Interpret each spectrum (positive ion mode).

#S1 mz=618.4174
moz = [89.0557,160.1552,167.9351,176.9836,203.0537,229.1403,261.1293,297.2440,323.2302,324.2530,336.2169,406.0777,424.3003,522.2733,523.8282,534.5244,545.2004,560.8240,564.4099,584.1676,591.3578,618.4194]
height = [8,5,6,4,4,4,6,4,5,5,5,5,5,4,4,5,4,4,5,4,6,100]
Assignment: Ion formula probably C30H61NNaO10+. This ion alone may not settle the call. Elutes at 323 s.

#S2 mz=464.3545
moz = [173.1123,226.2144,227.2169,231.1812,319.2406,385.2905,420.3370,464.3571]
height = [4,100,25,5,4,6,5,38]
label = ["","C14H28NO+","","","","C22H41O5+","","C24H50NO7+ (precursor)"]
Assignment: [M+H]+ of C24H49NO7; probably CCCCCCCCCCCC(=O)NCCOCCOCCOCCOCCOCCO or a near isomer. This scan alone may not settle the call. Elutes at 325 s.
Structure candidates for C24H49NO7 [M+H]+, most likely first: CCCCCCCCCCCC(=O)NCCOCCOCCOCCOCCOCCO: 0.73; something else: 0.27

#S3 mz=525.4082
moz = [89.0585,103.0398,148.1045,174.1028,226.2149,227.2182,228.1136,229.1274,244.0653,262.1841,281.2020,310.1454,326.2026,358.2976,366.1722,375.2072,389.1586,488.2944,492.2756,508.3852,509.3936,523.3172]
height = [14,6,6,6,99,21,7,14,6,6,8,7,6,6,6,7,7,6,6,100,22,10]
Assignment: Mass differences fit NH3 to 508.3852. Small ions: 89.0585 C4H9O2+. No formula scored well. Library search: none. Elutes at 325 s.

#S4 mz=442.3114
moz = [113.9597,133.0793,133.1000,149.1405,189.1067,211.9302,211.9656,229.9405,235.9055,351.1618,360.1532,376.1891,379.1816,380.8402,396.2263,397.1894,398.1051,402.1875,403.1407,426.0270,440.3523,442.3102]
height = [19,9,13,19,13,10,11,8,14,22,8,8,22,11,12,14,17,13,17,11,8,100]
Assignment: Ion formula probably C22H45NNaO6+. This ion alone may not settle the call. Some main peaks are unassigned, so the spectrum may be mixed. Elutes at 326 s.

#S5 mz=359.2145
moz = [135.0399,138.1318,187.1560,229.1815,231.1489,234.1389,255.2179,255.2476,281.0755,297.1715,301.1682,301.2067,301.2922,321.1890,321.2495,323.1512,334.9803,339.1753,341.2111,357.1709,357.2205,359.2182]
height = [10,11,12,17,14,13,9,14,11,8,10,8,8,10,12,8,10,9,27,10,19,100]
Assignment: Ion formula probably C20H32NaO4+. This scan alone may not settle the call. Elutes at 328 s.

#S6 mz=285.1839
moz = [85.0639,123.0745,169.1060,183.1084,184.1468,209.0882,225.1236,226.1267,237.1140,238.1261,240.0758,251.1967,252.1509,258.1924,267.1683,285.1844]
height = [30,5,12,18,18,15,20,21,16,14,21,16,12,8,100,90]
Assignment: Ion formula C19H25O2+; adduct and structure open. This scan alone may not settle the call. Some main peaks are unassigned, so the spectrum may be mixed. Elutes at 328 s.

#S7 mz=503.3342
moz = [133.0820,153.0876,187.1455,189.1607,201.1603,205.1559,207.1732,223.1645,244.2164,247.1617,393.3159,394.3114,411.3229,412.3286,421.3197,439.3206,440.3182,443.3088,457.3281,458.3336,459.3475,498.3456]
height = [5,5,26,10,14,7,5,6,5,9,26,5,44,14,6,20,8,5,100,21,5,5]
label = ["","","","","","","C14H23O+","","","","","","C28H43O2+","","","C29H43O3+","","","C29H45O4+","","C29H47O4+",""]
Assignment: C30H47O6+; most likely C30H46O6 as [M+H]+. No structure assigned. Elutes at 329 s.
Structure candidates for C30H46O6 [M+H]+, most likely first: CC1(C)CCC2(C(=O)O)CCC3(C)C(=CCC4C(C)(CC(=O)O)C(C(C)(C)C(=O)O)CCC43C)C2C1: 0.14; Medicagenic acid, CC1(C)CCC2(C(=O)O)CCC3(C)C(=CCC4C5(C)CC(O)C(O)C(C)(C(=O)O)C5CCC43C)C2C1: 0.08; C=C(C)C1CCC2(C(=O)O)CCC3(C)C(CCC4C(C)(CC(=O)O)C(C(C)(C)C(=O)O)CCC43C)C12: 0.04; something else: 0.74

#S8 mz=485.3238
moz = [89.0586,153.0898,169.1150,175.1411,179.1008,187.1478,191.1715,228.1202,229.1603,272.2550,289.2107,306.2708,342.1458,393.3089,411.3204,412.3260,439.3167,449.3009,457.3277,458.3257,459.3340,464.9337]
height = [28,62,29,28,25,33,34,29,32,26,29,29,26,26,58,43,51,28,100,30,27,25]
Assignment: Ion formula C30H45O5+; adduct and structure open. This scan alone may not settle the call. Some main peaks are unassigned, so the spectrum may be mixed. Elutes at 329 s.

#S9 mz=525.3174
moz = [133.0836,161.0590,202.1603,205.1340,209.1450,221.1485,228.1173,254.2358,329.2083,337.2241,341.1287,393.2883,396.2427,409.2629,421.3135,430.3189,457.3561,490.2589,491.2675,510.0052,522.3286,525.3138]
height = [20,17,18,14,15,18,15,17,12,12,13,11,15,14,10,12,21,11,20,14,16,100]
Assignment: Ion formula C30H46NaO6+; adduct and structure open. This ion alone may not settle the call. Some main peaks are unassigned, so the spectrum may be mixed. Elutes at 329 s.

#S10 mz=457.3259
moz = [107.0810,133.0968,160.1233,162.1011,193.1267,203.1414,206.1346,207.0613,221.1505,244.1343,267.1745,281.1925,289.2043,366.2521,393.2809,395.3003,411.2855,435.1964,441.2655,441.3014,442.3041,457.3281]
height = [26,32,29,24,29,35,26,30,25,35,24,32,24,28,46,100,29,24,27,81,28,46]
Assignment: Ion formula probably C29H45O4+. This scan alone may not settle the call. Some main peaks are unassigned, so the spectrum may be mixed. Elutes at 330 s.

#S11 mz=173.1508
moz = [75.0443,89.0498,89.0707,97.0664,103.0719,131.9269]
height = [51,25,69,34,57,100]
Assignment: No formula scored well. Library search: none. Elutes at 331 s.

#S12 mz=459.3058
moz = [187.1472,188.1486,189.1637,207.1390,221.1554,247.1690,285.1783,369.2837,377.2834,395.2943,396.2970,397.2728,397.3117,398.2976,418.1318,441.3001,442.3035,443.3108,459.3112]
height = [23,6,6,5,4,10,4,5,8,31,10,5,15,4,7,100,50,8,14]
label = ["C14H19+","","C14H21+","C13H19O2+","C14H21O2+","C16H23O2+","","","C27H37O+","C27H39O2+","","C26H37O3+","C27H41O2+","","","C28H41O4+","","","C28H43O5+ (precursor)"]
Assignment: Ion formula probably C28H43O5+. This scan alone may not settle the call. Elutes at 331 s.

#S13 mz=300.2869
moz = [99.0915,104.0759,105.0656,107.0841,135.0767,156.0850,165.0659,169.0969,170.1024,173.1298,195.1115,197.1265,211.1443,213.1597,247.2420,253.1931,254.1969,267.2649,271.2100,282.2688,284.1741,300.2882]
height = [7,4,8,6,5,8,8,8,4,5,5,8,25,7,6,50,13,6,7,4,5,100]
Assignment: Ion formula probably C18H38NO2+. This scan alone may not settle the call. Elutes at 332 s.

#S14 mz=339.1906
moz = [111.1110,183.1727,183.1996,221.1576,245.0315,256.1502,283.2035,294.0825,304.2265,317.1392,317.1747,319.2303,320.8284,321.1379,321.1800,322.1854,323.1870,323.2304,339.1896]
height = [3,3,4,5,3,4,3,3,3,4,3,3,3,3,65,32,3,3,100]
label = ["","C12H23O+","","","","","","","","","","","","","C20H26NaO2+","","","","C20H28NaO3+ (precursor)"]
Assignment: C20H28NaO3+; most likely C20H28O3 as [M+Na]+. No structure assigned. This scan alone may not settle the call. Elutes at 333 s.
Structure candidates for C20H28O3 [M+Na]+, most likely first: CC(C)(O)c1ccc2c(c1)CCC1C(C)(C(=O)O)CCCC21C: 0.16; CC(C)c1ccc2c(c1)C(O)CC1C(C)(C(=O)O)CCCC21C: 0.08; something else: 0.76

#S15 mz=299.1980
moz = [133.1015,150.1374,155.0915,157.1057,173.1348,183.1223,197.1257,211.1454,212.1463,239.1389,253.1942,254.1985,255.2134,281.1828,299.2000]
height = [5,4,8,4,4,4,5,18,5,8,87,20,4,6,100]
label = ["C10H13+","","","","","","","C16H19+","","","C19H25+","","C19H27+","","C20H27O2+ (precursor)"]
Assignment: Ion formula C20H27O2+; adduct and structure open. This scan alone may not settle the call. Elutes at 334 s.

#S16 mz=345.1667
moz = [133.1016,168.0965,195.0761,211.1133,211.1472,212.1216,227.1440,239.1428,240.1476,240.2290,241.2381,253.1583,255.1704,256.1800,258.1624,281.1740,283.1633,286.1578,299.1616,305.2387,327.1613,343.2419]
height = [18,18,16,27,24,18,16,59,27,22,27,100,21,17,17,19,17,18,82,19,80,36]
label = ["C10H13+","","","C15H15O+","C16H19+","","C16H19O+","C17H19O+","","","","C18H21O+","","","","","","","C19H23O3+","","C20H23O4+",""]
Assignment: Ion formula probably C20H25O5+. Elutes at 335 s.

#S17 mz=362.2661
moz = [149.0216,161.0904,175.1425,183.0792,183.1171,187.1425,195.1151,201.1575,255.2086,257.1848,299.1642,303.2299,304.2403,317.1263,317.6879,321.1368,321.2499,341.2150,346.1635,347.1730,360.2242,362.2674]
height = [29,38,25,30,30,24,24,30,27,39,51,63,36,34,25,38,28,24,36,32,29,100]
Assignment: Ion formula probably C22H36NO3+. This scan alone may not settle the call. Some main peaks are unassigned, so the spectrum may be mixed. Elutes at 335 s.

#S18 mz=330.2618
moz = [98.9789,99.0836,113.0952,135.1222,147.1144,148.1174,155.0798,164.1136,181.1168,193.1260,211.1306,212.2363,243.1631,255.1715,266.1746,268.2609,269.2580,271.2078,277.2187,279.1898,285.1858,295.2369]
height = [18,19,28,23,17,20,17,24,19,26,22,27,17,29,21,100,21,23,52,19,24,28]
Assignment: Ion formula probably C18H36NO4+. Some main peaks are unassigned, so the spectrum may be mixed. Elutes at 335 s.

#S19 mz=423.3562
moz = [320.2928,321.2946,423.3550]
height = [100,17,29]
label = ["C21H38NO+","","C25H47N2O3+ (precursor)"]
Assignment: Tentatively CCCCCC=CCC=CCCCCCCCC(=O)NCCC[N+](C)(C)CC(=O)[O-] or a related isomer (C25H46N2O3, [M+H]+). Elutes at 337 s.
Structure candidates for C25H46N2O3 [M+H]+, most likely first: CCCCCC=CCC=CCCCCCCCC(=O)NCCC[N+](C)(C)CC(=O)[O-]: 0.54; something else: 0.46

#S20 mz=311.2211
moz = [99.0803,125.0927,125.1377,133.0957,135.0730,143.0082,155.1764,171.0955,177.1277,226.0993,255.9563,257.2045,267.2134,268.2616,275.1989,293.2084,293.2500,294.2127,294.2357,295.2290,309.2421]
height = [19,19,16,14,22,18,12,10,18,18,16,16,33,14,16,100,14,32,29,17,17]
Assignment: Probably FA 18:3;O2, C18H30O4, as [M+H]+. Some main peaks are unassigned, so the spectrum may be mixed. Elutes at 339 s.

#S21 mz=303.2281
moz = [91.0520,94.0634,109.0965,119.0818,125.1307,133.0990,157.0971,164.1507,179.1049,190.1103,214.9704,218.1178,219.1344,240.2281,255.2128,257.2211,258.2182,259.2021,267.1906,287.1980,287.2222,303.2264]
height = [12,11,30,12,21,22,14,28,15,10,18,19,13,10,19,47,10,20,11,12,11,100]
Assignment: Mass differences fit CH2O2 to 257.2211. Small ions: 125.1307 C9H17+. No formula scored well. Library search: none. Elutes at 340 s.

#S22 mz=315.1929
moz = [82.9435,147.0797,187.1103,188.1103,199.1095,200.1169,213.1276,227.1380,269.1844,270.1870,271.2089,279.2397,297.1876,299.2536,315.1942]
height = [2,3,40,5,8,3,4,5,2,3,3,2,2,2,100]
label = ["","C10H11O+","C13H15O+","","C14H15O+","","C15H17O+","","","","","","C20H25O2+","","C20H27O3+ (precursor)"]
Assignment: C20H27O3+; most likely C20H26O3 as [M+H]+. No structure assigned. This scan alone may not settle the call. Elutes at 343 s.
Structure candidates for C20H26O3 [M+H]+, most likely first: CC(C)c1ccc2c(c1)C(=O)CC1C(C)(C(=O)O)CCCC21C: 0.38; CC(C)c1ccc2c(c1)C(=O)CC1C(C)(OC=O)CCCC21C: 0.07; CC(C)c1ccc2c(c1)C(=O)C(O)C1C(C)(C=O)CCCC21C: 0.07; something else: 0.48

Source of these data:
Organism or sample type: Homo sapiens
Instrument: maXis
Study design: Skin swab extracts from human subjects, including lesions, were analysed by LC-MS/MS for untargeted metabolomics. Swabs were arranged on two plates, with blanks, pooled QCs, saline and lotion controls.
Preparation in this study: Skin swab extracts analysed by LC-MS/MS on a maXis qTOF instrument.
This injection: material: skin swab extract
Project: skin swabs
